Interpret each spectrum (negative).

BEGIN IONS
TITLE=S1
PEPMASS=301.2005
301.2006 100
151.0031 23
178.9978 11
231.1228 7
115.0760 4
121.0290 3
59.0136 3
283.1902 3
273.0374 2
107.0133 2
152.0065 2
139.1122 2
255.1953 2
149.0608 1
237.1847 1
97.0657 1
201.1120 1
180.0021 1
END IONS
Tentative composition C16H29O5-. Elutes at 211 s. CE 30.

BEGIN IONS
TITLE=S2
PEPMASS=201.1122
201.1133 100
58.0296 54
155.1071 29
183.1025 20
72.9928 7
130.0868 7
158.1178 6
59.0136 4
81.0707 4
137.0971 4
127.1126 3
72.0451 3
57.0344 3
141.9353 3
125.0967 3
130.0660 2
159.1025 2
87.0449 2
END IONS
Composition C10H17O4-; not identified further. Elutes at 179 s. CE 30.

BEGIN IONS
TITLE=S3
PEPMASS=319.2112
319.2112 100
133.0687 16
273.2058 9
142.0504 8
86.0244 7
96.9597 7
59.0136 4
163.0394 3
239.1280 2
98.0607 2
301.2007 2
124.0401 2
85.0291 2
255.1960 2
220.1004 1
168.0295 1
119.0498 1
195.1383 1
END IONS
Composition C16H31O6-; not identified further. Elutes at 186 s. CE 30.

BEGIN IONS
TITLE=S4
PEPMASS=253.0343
59.0136 100 C2H3O2- (loss of C9H6O5)
121.0290 63 C7H5O2- (loss of C4H4O5)
103.0032 41 C3H3O4- (loss of C8H6O3)
87.0084 41 C3H3O3- (loss of C8H6O4)
130.9980 18 C4H3O5- (loss of C7H6O2)
208.0972 4
235.1326 4
122.0321 3
193.0703 3
209.1182 3
END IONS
[M-H]- of C11H10O7; best candidate, uncertain: Benzoyl meso-tartaric acid, O=C(OC(C(=O)O)C(O)C(=O)O)c1ccccc1. Likely class: Benzene and substituted derivatives. Confidence 0.67. The spectrum may be mixed. Elutes at 211 s. CE 30.
Candidates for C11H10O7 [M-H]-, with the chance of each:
- Benzoyl meso-tartaric acid, O=C(OC(C(=O)O)C(O)C(=O)O)c1ccccc1, p=0.67
- 4-benzoyloxy-2,3-dihydroxy-4-oxobutanoic acid, O=C(OC(=O)C(O)C(O)C(=O)O)c1ccccc1, p=0.08
- none of these, p=0.25

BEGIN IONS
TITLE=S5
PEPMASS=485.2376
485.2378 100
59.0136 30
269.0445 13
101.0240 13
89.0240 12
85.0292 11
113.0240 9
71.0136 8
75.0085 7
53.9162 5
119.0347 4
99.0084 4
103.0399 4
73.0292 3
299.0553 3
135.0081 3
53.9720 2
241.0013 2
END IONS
By mass alone: 119.0347 C4H7O4-, 113.0240 C5H5O3-, 103.0399 C4H7O3-, 101.0240 C4H5O3-, 99.0084 C4H3O3-, 89.0240 C3H5O3-, 85.0292 C4H5O2-, 75.0085 C2H3O3-, 73.0292 C3H5O2-, 71.0136 C3H3O2-, 59.0136 C2H3O2-. Commonly read as 113.0240 (hexuronic acid or hexose fragment), 89.0240 (lactate), though other structures fit. Elutes at 210 s. CE 30.

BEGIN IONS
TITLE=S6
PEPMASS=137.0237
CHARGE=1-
93.0342 100 C6H5O- (loss of CO2)
137.0238 93 precursor
94.0376 3
END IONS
[M-H]- of C7H6O3; best candidate, uncertain: Salicylic acid, O=C(O)c1ccccc1O. Confidence 0.52. Elutes at 208 s. CE 30.
Candidates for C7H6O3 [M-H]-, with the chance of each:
- Salicylic acid, O=C(O)c1ccccc1O, p=0.52
- 4-Hydroxybenzoic acid, O=C(O)c1ccc(O)cc1, p=0.18
- O=C(O)C1=CC(=CO)C=C1, p=0.05
- none of these, p=0.25

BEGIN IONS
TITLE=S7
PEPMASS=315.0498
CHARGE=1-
300.0253 100 C15H8O7-•
315.0492 57 precursor
299.0184 51
271.0238 14
301.0288 10
227.0338 6 C13H7O4- (loss of C3H4O3)
272.0280 5
243.1228 4
161.0237 3
286.0434 2
END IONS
Likely Isorhamnetin, COc1cc(-c2oc3cc(O)cc(O)c3c(=O)c2O)ccc1O or a close isomer (C16H12O7, [M-H]-). Likely class: Flavonoids. Confidence 0.75. Elutes at 211 s. CE 30.
Candidates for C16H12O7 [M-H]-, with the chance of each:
- Isorhamnetin, COc1cc(-c2oc3cc(O)cc(O)c3c(=O)c2O)ccc1O, p=0.27
- Tamarixetin, COc1ccc(-c2oc3cc(O)cc(O)c3c(=O)c2O)cc1O, p=0.14
- 3-O-methylquercetin, COc1c(-c2ccc(O)c(O)c2)oc2cc(O)cc(O)c2c1=O, p=0.03
- none of these, p=0.56

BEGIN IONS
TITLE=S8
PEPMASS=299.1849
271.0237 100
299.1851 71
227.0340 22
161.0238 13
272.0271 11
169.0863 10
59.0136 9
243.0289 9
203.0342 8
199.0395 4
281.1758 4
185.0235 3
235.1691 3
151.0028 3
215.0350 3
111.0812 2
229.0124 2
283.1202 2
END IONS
Composition C16H27O5-; not identified further. A better scan would help confirm this. The spectrum may be mixed. Elutes at 211 s. CE 30.

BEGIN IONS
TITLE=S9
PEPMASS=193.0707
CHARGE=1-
161.0449 100 C6H9O5- (loss of CH4O)
149.0238 97
193.0714 73 precursor
101.0240 58 C4H5O3- (loss of C3H8O3)
73.0292 39 C3H5O2- (loss of C4H8O4)
85.0292 37 C4H5O2- (loss of C3H8O4)
59.0136 30 C2H3O2- (loss of C5H10O4)
87.0084 27 C3H3O3- (loss of C4H10O3)
99.0084 27 C4H3O3- (loss of C3H10O3)
134.0368 24
141.0188 18 C6H5O4- (loss of CH8O2)
97.0291 18 C5H5O2- (loss of C2H8O4)
125.0239 18 C6H5O3- (loss of CH8O3)
71.0136 18 C3H3O2- (loss of C4H10O4)
83.0135 13 C4H3O2- (loss of C3H10O4)
178.0264 12
155.0344 11
113.0239 10 C5H5O3- (loss of C2H8O3)
END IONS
Likely Quebrachitol, COC1C(O)C(O)C(O)C(O)C1O or a close isomer (C7H14O6, [M-H]-). Likely class: Organooxygen compounds. Confidence 0.76. Elutes at 187 s. CE 30.
Candidates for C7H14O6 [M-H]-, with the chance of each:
- Quebrachitol, COC1C(O)C(O)C(O)C(O)C1O, p=0.76
- none of these, p=0.24

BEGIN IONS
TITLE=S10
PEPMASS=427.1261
96.9597 100 HO4S-
256.9961 73 C6H9O9S- (loss of C10H18O2)
427.1264 41 precursor
59.0136 8 C2H3O2-
312.0508 7
242.0092 5
395.1003 5 C15H23O10S- (loss of CH4O)
168.9804 3
257.9988 3
211.9990 2
299.0443 2
END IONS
Tentative composition C16H27O11S-. Confidence 0.51. Elutes at 211 s. CE 30.

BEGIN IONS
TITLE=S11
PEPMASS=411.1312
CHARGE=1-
411.1312 100 precursor
96.9597 48 HO4S-
256.9962 14 C6H9O9S- (loss of C10H18O)
329.0654 5
299.0549 5
257.9995 2
163.0394 2 C9H7O3-
269.0444 2
98.9555 2
314.0422 2
284.0311 2
113.0240 2
193.0511 2
99.0083 1
119.0499 1
258.9921 1
END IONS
Ion C16H27O10S-, likely [M-H]- of C16H28O10S; structure open. Confidence 0.86. Elutes at 206 s. CE 30.

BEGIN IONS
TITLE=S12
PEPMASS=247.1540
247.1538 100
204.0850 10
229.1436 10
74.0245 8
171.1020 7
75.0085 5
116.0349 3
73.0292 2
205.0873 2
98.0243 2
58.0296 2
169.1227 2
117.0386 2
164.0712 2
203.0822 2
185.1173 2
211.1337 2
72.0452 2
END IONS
Composition C12H23O5-; not identified further. Elutes at 184 s. CE 30.

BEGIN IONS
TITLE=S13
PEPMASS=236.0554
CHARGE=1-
164.0710 100 C9H10NO2- (loss of C2O3)
88.0400 50 C3H6NO2- (loss of C8H4O3)
149.0965 41
147.0446 29 C9H7O2- (loss of C2H3NO3)
121.0290 19 C7H5O2- (loss of C4H5NO3)
91.0549 11 C7H7- (loss of C4H3NO5)
165.0550 9 C9H9O3- (loss of C2HNO2)
165.0742 8
72.0088 5 C2H2NO2- (loss of C9H8O3)
89.0241 4 C3H5O3- (loss of C8H5NO2)
71.0136 3
192.0659 3
115.0032 2
END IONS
Likely N-(carboxycarbonyl)-phenylalanine, O=C(O)C(=O)NC(Cc1ccccc1)C(=O)O (C11H11NO5, [M-H]-). Likely class: Carboxylic acids and derivatives. Confidence 0.74. Elutes at 184 s. CE 30.
Candidates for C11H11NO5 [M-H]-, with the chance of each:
- N-(carboxycarbonyl)-phenylalanine, O=C(O)C(=O)NC(Cc1ccccc1)C(=O)O, p=0.74
- none of these, p=0.26

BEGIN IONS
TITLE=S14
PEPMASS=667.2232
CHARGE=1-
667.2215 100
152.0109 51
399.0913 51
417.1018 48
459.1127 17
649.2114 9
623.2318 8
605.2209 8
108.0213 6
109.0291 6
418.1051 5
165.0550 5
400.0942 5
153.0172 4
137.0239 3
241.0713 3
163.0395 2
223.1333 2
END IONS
Formula candidates: C30H37F2N4O9S- 0.83; C32H35N4O12- 0.17. If right, neutral C30H38F2N4O9S, [M-H]-. Assuming C30H37F2N4O9S-: assigned ions: 649.2114 C30H35F2N4O8S-, 623.2318 C29H37F2N4O7S-, 605.2209 C29H35F2N4O6S-, 109.0291 C6H5O2-. Elutes at 213 s. CE 30.

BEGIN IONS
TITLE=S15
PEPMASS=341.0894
341.0895 100 precursor
96.9597 18 HO4S-
201.1123 11 C10H17O4- (loss of C2H4O5S)
171.1020 9 C9H15O3- (loss of C3H6O6S)
253.1435 8
209.1175 8
235.1329 7
323.1854 5
99.0448 4 C5H7O2-
305.1742 4
185.1177 4 C10H17O3- (loss of C2H4O6S)
71.0499 3 C4H7O-
83.0499 3 C5H7O-
287.1642 3
59.0136 3 C2H3O2-
151.0759 3 C9H11O2- (loss of C3H10O7S)
193.1227 2
81.0342 2 C5H5O-
END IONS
Ion C12H21O9S-, likely [M-H]- of C12H22O9S; structure open. A better scan would help confirm this. Confidence 0.79. The spectrum may be mixed. Elutes at 213 s. CE 30.

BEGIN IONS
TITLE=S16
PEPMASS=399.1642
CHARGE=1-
59.0136 100 C2H3O2-
223.1329 71 C13H19O3- (loss of C6H8O6)
267.1241 25
88.0400 14
224.1365 6
267.1604 6
382.1981 6
87.0085 4
382.6990 4
161.1330 4
269.0443 3
89.0240 3
149.0450 3
268.1274 3
85.0293 2
367.1926 2
207.1021 2
END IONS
Ion C19H27O9-, likely [M-H]- of C19H28O9; structure open. Confidence 0.84. Elutes at 219 s. CE 30.

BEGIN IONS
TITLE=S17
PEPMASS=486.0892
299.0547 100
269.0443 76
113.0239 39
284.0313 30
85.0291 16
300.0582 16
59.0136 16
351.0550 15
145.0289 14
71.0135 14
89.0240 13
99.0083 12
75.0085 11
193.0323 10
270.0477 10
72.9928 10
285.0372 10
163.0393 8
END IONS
Formula candidates: C18H21N3O11P- 0.12. By mass alone: 113.0239 C5H5O3-, 99.0083 C4H3O3-, 89.0240 C3H5O3-, 85.0291 C4H5O2-, 75.0085 C2H3O3-, 72.9928 C2HO3-, 71.0135 C3H3O2-, 59.0136 C2H3O2-. Commonly read as 113.0239 (hexuronic acid or hexose fragment), though other structures fit. Elutes at 201 s. CE 30.

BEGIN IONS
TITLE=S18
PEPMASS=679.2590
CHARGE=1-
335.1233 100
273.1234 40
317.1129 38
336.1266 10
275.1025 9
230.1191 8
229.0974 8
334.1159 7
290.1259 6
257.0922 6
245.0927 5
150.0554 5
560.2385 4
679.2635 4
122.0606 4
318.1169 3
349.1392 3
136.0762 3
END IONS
Formula candidates: C34H39N4O11- 0.23. Elutes at 173 s. CE 30.

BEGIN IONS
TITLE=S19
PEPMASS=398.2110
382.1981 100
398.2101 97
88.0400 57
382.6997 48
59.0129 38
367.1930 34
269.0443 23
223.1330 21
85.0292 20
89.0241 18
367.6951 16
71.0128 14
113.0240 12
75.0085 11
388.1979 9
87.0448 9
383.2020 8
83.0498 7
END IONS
By mass alone: 113.0240 C5H5O3-, 89.0241 C3H5O3-, 88.0400 C3H6NO2-, 87.0448 C4H7O2-, 85.0292 C4H5O2-, 83.0498 C5H7O-, 75.0085 C2H3O3-. Commonly read as 89.0241 (lactate), though other structures fit. The spectrum may be mixed. Elutes at 216 s. CE 30.

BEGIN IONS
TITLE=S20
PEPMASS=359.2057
359.2058 100 precursor
329.1385 27
171.1021 27 C9H15O3- (loss of C9H16O4)
201.1124 14 C10H17O4- (loss of C8H14O3)
215.1280 9 C11H19O4- (loss of C7H12O3)
223.0967 9
175.0757 9 C11H11O2- (loss of C7H20O5)
99.0448 9 C5H7O2-
59.0136 8 C2H3O2-
178.0630 6 C10H10O3-•
111.0448 6 C6H7O2-
192.0785 6 C11H12O3-•
160.0522 6 C10H8O2-•
180.0786 5 C10H12O3-•
197.1175 5 C11H17O3- (loss of C7H14O4)
83.0500 4 C5H7O-
239.1277 4 C13H19O4- (loss of C5H12O3)
85.0292 4 C4H5O2-
END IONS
Ion C18H31O7-, likely [M-H]- of C18H32O7; structure open. Confidence 0.98. Elutes at 190 s. CE 30.

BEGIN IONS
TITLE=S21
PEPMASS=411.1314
411.1312 100 precursor
96.9597 30 HO4S-
256.9962 10 C6H9O9S- (loss of C10H18O)
END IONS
Ion C16H27O10S-, likely [M-H]- of C16H28O10S; structure open. Confidence 0.79. Elutes at 203 s. CE 30.

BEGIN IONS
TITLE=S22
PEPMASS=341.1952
341.1966 100 precursor
96.9597 64
209.1175 53 C12H17O3- (loss of C6H12O3)
171.1020 43 C9H15O3- (loss of C9H14O3)
235.1329 38 C14H19O3- (loss of C4H10O3)
201.1124 33 C10H17O4- (loss of C8H12O2)
323.1869 26
265.1435 19 C15H21O4- (loss of C3H8O2)
305.1748 16 C18H25O4- (loss of 2 H2O)
247.1328 15 C15H19O3- (loss of C3H10O3)
125.0966 15 C8H13O-
185.1175 14 C10H17O3- (loss of C8H12O3)
223.1330 14 C13H19O3- (loss of C5H10O3)
197.1175 13 C11H17O3- (loss of C7H12O3)
324.0868 12
139.0757 12 C8H11O2-
59.0136 11 C2H3O2-
121.0290 11 C7H5O2-
END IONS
Ion C18H29O6-, likely [M-H]- of C18H30O6; structure open. Confidence 0.95. Elutes at 206 s. CE 30.

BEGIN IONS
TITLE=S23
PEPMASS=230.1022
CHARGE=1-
130.0868 100 C6H12NO2- (loss of C4H4O3)
88.0401 90 C3H6NO2- (loss of C7H10O3)
114.0920 73 C6H12NO- (loss of C4H4O4)
230.1034 71 precursor
186.1129 45 C9H16NO3- (loss of CO2)
212.0920 38 C10H14NO4- (loss of H2O)
115.0760 38 C6H11O2- (loss of C4H5NO3)
168.1022 31 C9H14NO2- (loss of CH2O3)
115.0033 31 C4H3O4- (loss of C6H13NO)
74.0245 19 C2H4NO2- (loss of C8H12O3)
102.0193 15 C3H4NO3- (loss of C7H12O2)
114.0194 12 C4H4NO3- (loss of C6H12O2)
98.0244 11 C4H4NO2- (loss of C6H12O3)
187.0872 9
71.0137 8 C3H3O2- (loss of C7H13NO3)
96.9928 8 C4HO3- (loss of C6H15NO2)
58.0296 7 C2H4NO- (loss of C8H12O4)
132.0298 6 C4H6NO4- (loss of C6H10O)
END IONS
[M-H]- of C10H17NO5; a weak lead is Asp-C6:0, CCCCCC(=O)NC(CC(=O)O)C(=O)O or something close to it. Likely class: Carboxylic acids and derivatives. Confidence 0.66. Elutes at 175 s. CE 30.
Candidates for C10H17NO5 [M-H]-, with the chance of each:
- Asp-C6:0, CCCCCC(=O)NC(CC(=O)O)C(=O)O, p=0.40
- 2-(3-methylpentanoylamino)butanedioic acid, CCC(C)CC(=O)NC(CC(=O)O)C(=O)O, p=0.05
- 2-(4-methylpentanoylamino)butanedioic acid, CC(C)CCC(=O)NC(CC(=O)O)C(=O)O (in silico), p=0.04
- 2-(2,3-dimethylbutanoylamino)butanedioic acid, CC(C)C(C)C(=O)NC(CC(=O)O)C(=O)O, p=0.03
- none of these, p=0.48

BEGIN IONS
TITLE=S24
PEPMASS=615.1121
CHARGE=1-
315.0488 100 C16H11O7-
269.0450 36 C15H9O5-
443.1573 31
358.1400 28
300.0256 22 C15H8O7-•
299.0544 21 C16H11O6-
135.0448 21 C8H7O2-
478.1927 18
417.1014 17
285.0374 16
301.1182 13
96.9598 12
452.2166 12
316.0538 11
245.0929 11
197.0812 10
95.0001 9
END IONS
Tentative composition C32H23O13-. This ion alone may not settle the call. Confidence 0.71. Elutes at 217 s. CE 30.

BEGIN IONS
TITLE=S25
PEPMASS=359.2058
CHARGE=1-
359.2053 100 precursor
205.1225 17
139.0758 12 C8H11O2-
59.0136 5 C2H3O2-
315.1223 5
217.1065 5 C10H17O5- (loss of C8H14O2)
271.1541 5 C14H23O5- (loss of C4H8O2)
96.9597 5
269.1381 5 C14H21O5- (loss of C4H10O2)
137.0602 4 C8H9O2-
219.0527 3
83.0498 3 C5H7O-
251.1278 3
341.1944 3
171.1018 3 C9H15O3- (loss of C9H16O4)
135.0443 3 C8H7O2-
187.0953 3
301.1642 2 C15H25O6- (loss of C3H6O)
END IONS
Ion C18H31O7-, likely [M-H]- of C18H32O7; structure open. Confidence 0.77. The spectrum may be mixed. Elutes at 183 s. CE 30.

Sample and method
Source: Medicago sativa (alfalfa silage)
Mass spectrometer: Thermo Orbitrap Exploris 120
Preparation in this study: Freeze-dried silage extracted with methanol:acetonitrile:water (2:2:1) with internal standards, sonicated. Kinetex C18 UPLC, Orbitrap Exploris 120, positive and negative ESI, data-dependent MS/MS.
Treatment: no inoculation (water spray control)
Material: alfalfa silage
Method: negative mode
Sample: factor: No inoculation; sample source: CK Silage
Project: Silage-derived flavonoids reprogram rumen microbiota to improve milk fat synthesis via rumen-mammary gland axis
